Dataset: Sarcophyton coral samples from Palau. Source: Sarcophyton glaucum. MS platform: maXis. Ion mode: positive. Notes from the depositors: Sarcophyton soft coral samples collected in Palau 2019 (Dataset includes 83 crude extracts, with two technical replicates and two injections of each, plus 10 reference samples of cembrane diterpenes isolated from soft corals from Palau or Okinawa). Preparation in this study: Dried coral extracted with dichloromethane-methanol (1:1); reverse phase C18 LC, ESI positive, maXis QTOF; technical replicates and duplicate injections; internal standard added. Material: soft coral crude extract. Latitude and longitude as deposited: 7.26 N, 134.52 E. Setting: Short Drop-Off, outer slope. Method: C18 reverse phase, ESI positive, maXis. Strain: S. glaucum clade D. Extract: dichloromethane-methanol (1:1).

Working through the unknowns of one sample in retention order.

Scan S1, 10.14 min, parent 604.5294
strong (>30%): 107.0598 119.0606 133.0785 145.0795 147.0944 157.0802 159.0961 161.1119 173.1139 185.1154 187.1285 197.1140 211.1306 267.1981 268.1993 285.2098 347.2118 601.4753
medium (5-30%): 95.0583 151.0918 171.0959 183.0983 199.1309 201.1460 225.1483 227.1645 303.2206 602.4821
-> Low-mass fragments fit 119.0606 C7H7N2+.

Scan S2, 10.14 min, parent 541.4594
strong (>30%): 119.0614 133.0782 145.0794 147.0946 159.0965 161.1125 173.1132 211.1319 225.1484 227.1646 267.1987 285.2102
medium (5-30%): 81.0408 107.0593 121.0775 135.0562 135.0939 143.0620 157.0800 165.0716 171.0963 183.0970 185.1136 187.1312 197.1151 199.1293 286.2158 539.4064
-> Unknown.

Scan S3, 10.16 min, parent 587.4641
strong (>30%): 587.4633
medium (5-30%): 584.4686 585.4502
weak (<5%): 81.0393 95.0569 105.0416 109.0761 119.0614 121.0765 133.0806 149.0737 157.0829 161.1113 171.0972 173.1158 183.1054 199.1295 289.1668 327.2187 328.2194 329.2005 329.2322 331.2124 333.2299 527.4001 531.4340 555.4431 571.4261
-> Low-mass fragments fit 109.0761 C6H9N2+.

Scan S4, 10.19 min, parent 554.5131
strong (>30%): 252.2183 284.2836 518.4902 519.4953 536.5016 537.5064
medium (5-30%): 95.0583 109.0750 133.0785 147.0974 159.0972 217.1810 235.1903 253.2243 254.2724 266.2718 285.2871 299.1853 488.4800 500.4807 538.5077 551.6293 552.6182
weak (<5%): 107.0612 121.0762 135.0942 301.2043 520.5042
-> Mass differences fit H2O to 536.5016, 2 H2O to 518.4902.

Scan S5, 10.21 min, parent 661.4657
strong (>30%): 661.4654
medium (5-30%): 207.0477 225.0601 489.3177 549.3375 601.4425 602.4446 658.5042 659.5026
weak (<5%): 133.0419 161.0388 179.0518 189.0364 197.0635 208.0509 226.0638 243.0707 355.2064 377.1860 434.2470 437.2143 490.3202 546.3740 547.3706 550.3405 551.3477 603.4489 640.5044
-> Ion formula probably C37H66NaO8+.

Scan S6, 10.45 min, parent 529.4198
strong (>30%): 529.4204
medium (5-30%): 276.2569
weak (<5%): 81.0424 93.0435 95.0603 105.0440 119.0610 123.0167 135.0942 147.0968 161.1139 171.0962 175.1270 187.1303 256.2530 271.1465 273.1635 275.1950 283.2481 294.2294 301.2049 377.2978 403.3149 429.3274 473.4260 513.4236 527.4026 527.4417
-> Low-mass fragments fit 95.0603 C5H7N2+.

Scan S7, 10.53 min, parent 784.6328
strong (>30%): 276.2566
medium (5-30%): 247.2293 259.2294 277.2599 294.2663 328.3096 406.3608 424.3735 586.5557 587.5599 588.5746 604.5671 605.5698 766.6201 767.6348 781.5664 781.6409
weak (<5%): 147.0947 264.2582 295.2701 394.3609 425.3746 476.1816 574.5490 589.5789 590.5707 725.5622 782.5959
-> Mass differences fit H2O to 766.6201, C6H12O6 to 604.5671.

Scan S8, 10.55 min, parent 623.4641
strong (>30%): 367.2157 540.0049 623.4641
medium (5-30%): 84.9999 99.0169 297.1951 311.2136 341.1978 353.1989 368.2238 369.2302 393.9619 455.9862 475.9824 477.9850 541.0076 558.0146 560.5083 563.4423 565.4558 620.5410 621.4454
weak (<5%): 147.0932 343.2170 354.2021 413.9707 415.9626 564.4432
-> Mass differences fit C2H4O2 to 563.4423.

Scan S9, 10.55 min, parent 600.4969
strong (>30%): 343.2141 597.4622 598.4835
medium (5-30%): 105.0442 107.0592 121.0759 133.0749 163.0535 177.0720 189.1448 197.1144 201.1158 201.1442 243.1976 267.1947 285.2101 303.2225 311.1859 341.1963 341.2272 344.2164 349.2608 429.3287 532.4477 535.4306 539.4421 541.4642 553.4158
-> Low-mass fragments fit 105.0442 C6H5N2+.

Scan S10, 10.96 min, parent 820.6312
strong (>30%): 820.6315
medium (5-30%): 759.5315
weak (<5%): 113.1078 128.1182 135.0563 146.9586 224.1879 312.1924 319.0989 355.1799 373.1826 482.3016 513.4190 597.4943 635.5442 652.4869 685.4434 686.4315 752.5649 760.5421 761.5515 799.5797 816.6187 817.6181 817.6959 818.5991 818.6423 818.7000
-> Low-mass fragments fit 128.1182 C6H14N3+, 113.1078 C6H13N2+.

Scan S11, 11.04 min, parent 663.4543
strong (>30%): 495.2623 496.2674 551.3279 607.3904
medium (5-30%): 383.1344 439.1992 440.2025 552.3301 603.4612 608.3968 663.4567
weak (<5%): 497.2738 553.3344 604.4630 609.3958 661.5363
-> The ion is C42H64O4P+. A better scan would help confirm this.

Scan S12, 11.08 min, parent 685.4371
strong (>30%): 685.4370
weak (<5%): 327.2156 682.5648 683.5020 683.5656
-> The ion is C42H63NaO4P+. Another ion of the same compound would help confirm this.

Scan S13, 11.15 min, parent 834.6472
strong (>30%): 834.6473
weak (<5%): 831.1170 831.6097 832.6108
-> Ion formula probably C47H89NNaO9+. Another ion of the same compound would help confirm this.

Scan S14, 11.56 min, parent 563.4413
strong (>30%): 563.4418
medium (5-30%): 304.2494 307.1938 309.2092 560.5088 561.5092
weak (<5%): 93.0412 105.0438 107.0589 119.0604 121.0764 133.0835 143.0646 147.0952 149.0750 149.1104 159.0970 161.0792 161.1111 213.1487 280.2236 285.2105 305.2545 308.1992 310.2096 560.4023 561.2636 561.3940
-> Low-mass fragments fit 119.0604 C7H7N2+.

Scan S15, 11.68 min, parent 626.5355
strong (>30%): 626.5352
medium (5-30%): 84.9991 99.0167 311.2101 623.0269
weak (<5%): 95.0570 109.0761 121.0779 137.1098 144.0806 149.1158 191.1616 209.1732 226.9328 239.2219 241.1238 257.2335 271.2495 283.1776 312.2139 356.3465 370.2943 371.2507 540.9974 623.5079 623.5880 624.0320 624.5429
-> Low-mass fragments fit 144.0806 C10H10N+, 109.0761 C6H9N2+.

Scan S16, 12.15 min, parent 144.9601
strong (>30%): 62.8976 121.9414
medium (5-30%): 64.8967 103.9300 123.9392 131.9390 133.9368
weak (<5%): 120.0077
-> Reads as inorganic or metal-containing ion.

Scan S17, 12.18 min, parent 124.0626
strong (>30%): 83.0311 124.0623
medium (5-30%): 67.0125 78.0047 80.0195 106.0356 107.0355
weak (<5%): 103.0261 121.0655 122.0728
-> Mass differences fit NH3 to 107.0355. Low-mass fragments fit 107.0355 C4H3N4+.

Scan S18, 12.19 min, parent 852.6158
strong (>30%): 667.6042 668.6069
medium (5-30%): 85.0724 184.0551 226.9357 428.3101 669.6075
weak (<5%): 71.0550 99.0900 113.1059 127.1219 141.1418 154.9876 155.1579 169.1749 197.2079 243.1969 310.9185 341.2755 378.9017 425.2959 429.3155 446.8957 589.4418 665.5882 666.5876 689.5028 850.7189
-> Ion formula probably C48H87NO9P+.
Peak assignments: 667.6042 C45H79O3+

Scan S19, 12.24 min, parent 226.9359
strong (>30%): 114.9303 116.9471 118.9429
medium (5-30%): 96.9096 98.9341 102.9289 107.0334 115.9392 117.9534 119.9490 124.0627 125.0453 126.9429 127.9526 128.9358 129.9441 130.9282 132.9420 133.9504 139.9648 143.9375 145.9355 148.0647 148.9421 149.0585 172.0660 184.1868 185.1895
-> Reads as inorganic or metal-containing ion.
